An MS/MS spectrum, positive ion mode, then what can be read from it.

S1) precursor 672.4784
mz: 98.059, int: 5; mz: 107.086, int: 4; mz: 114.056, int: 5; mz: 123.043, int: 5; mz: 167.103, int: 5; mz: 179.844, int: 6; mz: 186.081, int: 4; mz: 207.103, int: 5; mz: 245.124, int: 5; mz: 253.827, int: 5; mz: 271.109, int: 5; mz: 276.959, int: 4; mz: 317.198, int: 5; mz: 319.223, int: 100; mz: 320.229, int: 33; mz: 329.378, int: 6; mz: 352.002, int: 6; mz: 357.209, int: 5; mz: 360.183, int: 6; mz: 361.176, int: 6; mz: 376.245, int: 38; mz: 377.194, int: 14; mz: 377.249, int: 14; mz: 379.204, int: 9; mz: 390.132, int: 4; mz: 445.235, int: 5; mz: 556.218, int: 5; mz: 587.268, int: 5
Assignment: Best ion formula, uncertain: C40H66NO7+. A better scan would help confirm this. Some main peaks are unassigned, so the spectrum may be mixed. RT 416 s.

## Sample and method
Source given for the study: Homo sapiens
MS platform: maXis
Preparation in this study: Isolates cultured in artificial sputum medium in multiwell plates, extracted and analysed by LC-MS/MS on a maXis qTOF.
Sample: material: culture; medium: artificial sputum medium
Data set: CF Strains ASM Media
Repository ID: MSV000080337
